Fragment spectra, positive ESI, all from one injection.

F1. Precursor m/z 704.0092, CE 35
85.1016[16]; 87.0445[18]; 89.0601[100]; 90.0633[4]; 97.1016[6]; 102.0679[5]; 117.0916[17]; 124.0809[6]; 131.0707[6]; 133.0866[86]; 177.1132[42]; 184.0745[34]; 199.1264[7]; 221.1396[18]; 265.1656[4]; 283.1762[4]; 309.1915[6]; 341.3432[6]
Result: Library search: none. No formula scored well. Small ions: 97.1016 C7H13+, 89.0601 C4H9O2+, 87.0445 C4H7O2+, 85.1016 C6H13+. Often a marker: 89.0601 (polyethylene glycol unit); isomers are possible. The spectrum may be mixed. Retention 6.9 min.

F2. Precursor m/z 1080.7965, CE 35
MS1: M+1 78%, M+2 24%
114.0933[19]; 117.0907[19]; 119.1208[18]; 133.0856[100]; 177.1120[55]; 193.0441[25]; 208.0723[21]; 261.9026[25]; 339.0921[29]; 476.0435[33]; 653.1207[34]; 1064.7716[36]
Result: Ion formula probably C54H114NO19+. This spectrum alone may not be enough to confirm it. (p = 0.58). Retention 6.1 min.
Structure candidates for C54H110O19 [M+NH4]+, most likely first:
  CCCCCCCCCCCCCCCCCCOCCOCCOCCOCCOCCOCCOCCOCCOCCOCCOCCOCCOCCOCCOCCOCCOCCOCCO: 0.24
  not listed: 0.76
Assigned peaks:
  117.0907: C6H13O2+
  208.0723: C11H12O4+•
  339.0921: C12H19O11+

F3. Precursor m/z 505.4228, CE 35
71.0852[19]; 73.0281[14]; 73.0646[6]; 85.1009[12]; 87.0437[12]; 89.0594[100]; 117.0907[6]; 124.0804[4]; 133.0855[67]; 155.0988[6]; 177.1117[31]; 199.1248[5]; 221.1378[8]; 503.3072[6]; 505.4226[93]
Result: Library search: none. No formula scored well. Small ions: 117.0907 C6H13O2+, 89.0594 C4H9O2+, 87.0437 C4H7O2+, 85.1009 C6H13+, 73.0646 C4H9O+, 73.0281 C3H5O2+, 71.0852 C5H11+. Often a marker: 89.0594 (polyethylene glycol unit); isomers are possible. The spectrum may be mixed. Retention 7.2 min.

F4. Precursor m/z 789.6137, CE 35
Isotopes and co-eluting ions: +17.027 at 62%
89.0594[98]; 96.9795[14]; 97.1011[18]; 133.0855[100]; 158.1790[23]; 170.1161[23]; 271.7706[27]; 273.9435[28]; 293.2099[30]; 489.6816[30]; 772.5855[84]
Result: Ion formula probably C40H86NO13+. The selected precursor is its M+1 isotope peak. (p = 0.68). Retention 6.0 min.

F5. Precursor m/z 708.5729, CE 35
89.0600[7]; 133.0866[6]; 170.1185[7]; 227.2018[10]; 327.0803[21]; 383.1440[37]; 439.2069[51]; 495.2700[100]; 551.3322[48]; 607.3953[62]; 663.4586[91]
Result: Composition C38H80N2O7P+; not identified further. The selected precursor is its M+1 isotope peak. The spectrum may be mixed. Retention 7.1 min.

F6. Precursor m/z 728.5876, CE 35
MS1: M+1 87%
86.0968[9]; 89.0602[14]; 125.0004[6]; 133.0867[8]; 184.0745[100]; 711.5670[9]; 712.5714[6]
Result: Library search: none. No formula scored well. Small ions: 89.0602 C4H9O2+, 86.0968 C5H12N+. Retention 6.5 min.

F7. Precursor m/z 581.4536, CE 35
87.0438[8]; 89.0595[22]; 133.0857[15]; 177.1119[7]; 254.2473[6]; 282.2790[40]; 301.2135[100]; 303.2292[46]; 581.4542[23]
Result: Ion formula probably C36H62NaO4+. This spectrum alone may not be enough to confirm it. (p = 0.59) The spectrum may be mixed. Retention 7.2 min.
Structure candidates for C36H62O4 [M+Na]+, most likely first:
  FAHFA 18:2/18:2, CCCCCC=CCC=CCCCCCCCC(=O)OC(C=CCC=CCCCCC)CCCCCCC(=O)O: 0.12
  CCCCCC=CCC=CCCCCCCCC(=O)OC(C=CC=CCCCCCCCC(=O)O)CCCCC: 0.07
  not listed: 0.81
Assigned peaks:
  87.0438: C4H7O2+
  301.2135: C18H30NaO2+
  303.2292: C18H32NaO2+
  581.4542: C36H62NaO4+ precursor

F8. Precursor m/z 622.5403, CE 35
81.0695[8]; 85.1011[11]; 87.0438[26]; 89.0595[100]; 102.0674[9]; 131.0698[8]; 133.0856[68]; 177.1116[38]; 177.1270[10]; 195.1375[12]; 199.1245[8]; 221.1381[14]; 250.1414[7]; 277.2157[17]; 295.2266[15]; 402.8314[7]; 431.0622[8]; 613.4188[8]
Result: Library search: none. No formula scored well. Small ions: 131.0698 C6H11O3+, 89.0595 C4H9O2+, 87.0438 C4H7O2+, 85.1011 C6H13+, 81.0695 C6H9+. Often a marker: 89.0595 (polyethylene glycol unit); isomers are possible. The spectrum may be mixed. Retention 6.8 min.

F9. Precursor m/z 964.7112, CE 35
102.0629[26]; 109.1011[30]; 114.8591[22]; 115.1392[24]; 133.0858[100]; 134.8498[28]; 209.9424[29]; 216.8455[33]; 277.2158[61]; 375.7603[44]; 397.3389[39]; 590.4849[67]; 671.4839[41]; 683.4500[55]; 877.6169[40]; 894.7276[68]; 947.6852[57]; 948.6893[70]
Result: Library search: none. No formula scored well. Neutral losses: NH3 to 947.6852. Small ions: 109.1011 C8H13+. The spectrum may be mixed. Retention 6.3 min.

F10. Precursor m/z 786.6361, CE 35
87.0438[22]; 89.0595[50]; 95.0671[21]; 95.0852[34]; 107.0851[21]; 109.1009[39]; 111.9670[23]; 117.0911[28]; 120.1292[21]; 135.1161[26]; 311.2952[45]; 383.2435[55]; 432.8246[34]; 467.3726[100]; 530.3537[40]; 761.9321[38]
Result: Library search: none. No formula scored well. Small ions: 135.1161 C10H15+, 117.0911 C6H13O2+, 109.1009 C8H13+, 107.0851 C8H11+, 95.0852 C7H11+, 89.0595 C4H9O2+, 87.0438 C4H7O2+. Often a marker: 89.0595 (polyethylene glycol unit); isomers are possible. Retention 6.5 min.

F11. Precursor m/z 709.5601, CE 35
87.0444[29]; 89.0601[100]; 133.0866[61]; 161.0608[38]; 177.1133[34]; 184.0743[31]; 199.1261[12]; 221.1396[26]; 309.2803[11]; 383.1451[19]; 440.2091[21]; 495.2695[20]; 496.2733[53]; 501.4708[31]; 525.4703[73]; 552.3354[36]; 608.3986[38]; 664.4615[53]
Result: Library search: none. No formula scored well. Small ions: 89.0601 C4H9O2+, 87.0444 C4H7O2+. Often a marker: 89.0601 (polyethylene glycol unit); isomers are possible. Retention 6.4 min.

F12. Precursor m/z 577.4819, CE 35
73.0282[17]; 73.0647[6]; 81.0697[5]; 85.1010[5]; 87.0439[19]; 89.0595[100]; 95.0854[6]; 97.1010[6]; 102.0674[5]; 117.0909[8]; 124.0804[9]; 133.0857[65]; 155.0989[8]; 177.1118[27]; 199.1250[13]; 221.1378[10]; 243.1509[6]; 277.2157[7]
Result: Ion formula probably C36H65O5+. This ion alone may not settle the call. (p = 0.78) The spectrum may be mixed. Retention 6.5 min.
Assigned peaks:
  73.0282: C3H5O2+
  73.0647: C4H9O+
  81.0697: C6H9+
  85.1010: C6H13+
  87.0439: C4H7O2+
  95.0854: C7H11+
  97.1010: C7H13+
  117.0909: C6H13O2+
  277.2157: C18H29O2+

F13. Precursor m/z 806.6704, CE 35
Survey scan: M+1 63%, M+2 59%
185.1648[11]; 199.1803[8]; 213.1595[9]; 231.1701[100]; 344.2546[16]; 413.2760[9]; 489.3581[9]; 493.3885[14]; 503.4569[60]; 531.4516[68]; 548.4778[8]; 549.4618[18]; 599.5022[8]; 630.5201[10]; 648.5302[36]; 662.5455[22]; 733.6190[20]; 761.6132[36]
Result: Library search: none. No formula scored well. Neutral losses: C2H7N to 761.6132. Retention 6.3 min.

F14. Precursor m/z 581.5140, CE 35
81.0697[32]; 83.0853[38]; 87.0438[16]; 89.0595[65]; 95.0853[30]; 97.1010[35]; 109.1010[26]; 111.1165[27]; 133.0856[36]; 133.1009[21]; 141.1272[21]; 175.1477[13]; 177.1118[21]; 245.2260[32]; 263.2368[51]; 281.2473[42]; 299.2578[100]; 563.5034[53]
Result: Ion formula probably C36H69O5+. This ion alone may not settle the call. (p = 0.50) The spectrum may be mixed. Retention 6.6 min.
Assigned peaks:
  81.0697: C6H9+
  83.0853: C6H11+
  87.0438: C4H7O2+
  95.0853: C7H11+
  97.1010: C7H13+
  109.1010: C8H13+
  111.1165: C8H15+
  141.1272: C9H17O+
  175.1477: C13H19+
  245.2260: C18H29+
  263.2368: C18H31O+
  281.2473: C18H33O2+
  299.2578: C18H35O3+
  563.5034: C36H67O4+ (H2O lost)

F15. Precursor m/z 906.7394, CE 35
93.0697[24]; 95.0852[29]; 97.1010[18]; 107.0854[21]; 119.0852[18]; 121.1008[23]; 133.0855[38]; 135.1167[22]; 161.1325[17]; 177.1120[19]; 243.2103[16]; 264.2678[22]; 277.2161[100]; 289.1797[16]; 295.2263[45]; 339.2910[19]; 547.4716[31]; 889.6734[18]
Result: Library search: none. No formula scored well. Small ions: 161.1325 C12H17+, 135.1167 C10H15+, 121.1008 C9H13+, 119.0852 C9H11+, 107.0854 C8H11+, 97.1010 C7H13+, 95.0852 C7H11+, 93.0697 C7H9+. The spectrum may be mixed. Retention 7.1 min.

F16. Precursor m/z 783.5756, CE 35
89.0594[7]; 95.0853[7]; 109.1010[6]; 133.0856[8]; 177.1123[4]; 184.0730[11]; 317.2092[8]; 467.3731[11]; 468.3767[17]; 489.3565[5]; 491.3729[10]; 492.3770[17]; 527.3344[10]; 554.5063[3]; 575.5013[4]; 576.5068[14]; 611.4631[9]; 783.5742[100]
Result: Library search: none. No formula scored well. Small ions: 109.1010 C8H13+, 95.0853 C7H11+, 89.0594 C4H9O2+. Often a marker: 89.0594 (polyethylene glycol unit); isomers are possible. Retention 6.6 min.

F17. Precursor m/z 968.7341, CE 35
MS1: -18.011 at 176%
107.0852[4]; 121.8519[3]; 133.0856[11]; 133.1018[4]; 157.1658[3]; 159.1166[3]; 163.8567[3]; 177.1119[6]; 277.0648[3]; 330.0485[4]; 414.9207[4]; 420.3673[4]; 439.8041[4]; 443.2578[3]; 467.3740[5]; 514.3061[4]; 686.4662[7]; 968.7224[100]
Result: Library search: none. No formula scored well. Small ions: 159.1166 C12H15+, 107.0852 C8H11+. Retention 6.3 min.

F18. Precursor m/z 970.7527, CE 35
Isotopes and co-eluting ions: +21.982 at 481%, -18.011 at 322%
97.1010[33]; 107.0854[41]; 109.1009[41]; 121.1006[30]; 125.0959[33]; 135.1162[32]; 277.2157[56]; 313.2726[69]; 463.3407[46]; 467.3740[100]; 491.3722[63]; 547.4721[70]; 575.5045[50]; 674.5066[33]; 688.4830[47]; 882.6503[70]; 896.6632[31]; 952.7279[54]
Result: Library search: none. No formula scored well. Small ions: 135.1162 C10H15+, 125.0959 C8H13O+, 121.1006 C9H13+, 109.1009 C8H13+, 107.0854 C8H11+, 97.1010 C7H13+. Retention 7.2 min.

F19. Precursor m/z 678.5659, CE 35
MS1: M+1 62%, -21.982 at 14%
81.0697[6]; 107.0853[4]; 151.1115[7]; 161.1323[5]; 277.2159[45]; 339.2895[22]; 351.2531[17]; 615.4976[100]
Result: C41H76NO6+; most likely C41H72O6 as [M+NH4]+. No structure assigned. Class: Glycerolipids. (p = 0.97). Retention 6.0 min.
Assigned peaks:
  81.0697: C6H9+
  107.0853: C8H11+
  151.1115: C10H15O+
  161.1323: C12H17+
  277.2159: C18H29O2+
  339.2895: C21H39O3+
  351.2531: C21H35O4+
  615.4976: C39H67O5+ (C2H9NO lost)

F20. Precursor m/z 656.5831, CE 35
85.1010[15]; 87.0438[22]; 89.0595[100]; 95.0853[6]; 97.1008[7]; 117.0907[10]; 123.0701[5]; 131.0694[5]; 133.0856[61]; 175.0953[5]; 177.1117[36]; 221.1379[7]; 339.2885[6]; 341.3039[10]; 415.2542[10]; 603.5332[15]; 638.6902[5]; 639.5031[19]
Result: C39H78NO6+; most likely C39H74O6 as [M+NH4]+. No structure assigned. (p = 0.76). Retention 7.0 min.
Assigned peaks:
  85.1010: C6H13+
  87.0438: C4H7O2+
  95.0853: C7H11+
  97.1008: C7H13+
  117.0907: C6H13O2+
  131.0694: C6H11O3+
  175.0953: C8H15O4+
  339.2885: C21H39O3+
  341.3039: C21H41O3+
  603.5332: C39H71O4+ (2 H2O + NH3 lost)

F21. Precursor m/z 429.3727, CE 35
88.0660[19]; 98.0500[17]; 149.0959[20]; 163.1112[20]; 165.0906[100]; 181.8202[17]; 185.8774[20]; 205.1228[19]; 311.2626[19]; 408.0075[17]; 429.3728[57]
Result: Ion formula probably C29H49O2+. (p = 0.79). Retention 6.9 min.
Assigned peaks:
  149.0959: C10H13O+
  163.1112: C11H15O+
  165.0906: C10H13O2+
  205.1228: C13H17O2+
  429.3728: C29H49O2+ precursor

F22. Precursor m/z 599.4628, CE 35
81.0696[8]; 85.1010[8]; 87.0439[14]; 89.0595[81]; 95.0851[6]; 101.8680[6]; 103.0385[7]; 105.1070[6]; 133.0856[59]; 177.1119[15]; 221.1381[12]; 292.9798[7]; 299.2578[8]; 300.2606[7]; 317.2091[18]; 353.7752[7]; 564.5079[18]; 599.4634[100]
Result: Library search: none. No formula scored well. Small ions: 103.0385 C4H7O3+, 95.0851 C7H11+, 89.0595 C4H9O2+, 87.0439 C4H7O2+, 85.1010 C6H13+, 81.0696 C6H9+. Often a marker: 89.0595 (polyethylene glycol unit); isomers are possible. The spectrum may be mixed. Retention 6.9 min.

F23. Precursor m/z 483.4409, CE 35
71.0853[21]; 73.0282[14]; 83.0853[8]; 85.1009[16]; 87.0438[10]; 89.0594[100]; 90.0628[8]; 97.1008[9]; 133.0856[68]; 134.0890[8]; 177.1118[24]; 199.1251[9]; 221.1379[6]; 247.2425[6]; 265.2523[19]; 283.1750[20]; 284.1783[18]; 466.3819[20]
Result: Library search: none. No formula scored well. Small ions: 97.1008 C7H13+, 89.0594 C4H9O2+, 87.0438 C4H7O2+, 85.1009 C6H13+, 83.0853 C6H11+, 73.0282 C3H5O2+, 71.0853 C5H11+. Often a marker: 89.0594 (polyethylene glycol unit); isomers are possible. The spectrum may be mixed. Retention 7.2 min.

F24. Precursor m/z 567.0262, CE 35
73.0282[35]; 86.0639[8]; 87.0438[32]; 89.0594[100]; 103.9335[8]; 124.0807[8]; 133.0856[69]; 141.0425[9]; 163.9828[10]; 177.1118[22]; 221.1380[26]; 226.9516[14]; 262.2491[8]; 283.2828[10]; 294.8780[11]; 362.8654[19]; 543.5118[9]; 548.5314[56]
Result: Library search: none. No formula scored well. Small ions: 89.0594 C4H9O2+, 87.0438 C4H7O2+, 73.0282 C3H5O2+. Often a marker: 89.0594 (polyethylene glycol unit); isomers are possible. The spectrum may be mixed. Retention 6.2 min.

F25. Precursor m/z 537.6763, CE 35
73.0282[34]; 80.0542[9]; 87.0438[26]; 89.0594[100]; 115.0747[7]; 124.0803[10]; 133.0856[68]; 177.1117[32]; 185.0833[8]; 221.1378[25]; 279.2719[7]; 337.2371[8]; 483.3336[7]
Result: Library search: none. No formula scored well. Small ions: 89.0594 C4H9O2+, 87.0438 C4H7O2+, 73.0282 C3H5O2+. Often a marker: 89.0594 (polyethylene glycol unit); isomers are possible. Retention 6.2 min.

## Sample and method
Acquired on: Obitrap ID-X Tribrid
Run details: method: reversed-phase C18, positive ESI, lipidomics; run type: pooled QC; material: Bone
Study: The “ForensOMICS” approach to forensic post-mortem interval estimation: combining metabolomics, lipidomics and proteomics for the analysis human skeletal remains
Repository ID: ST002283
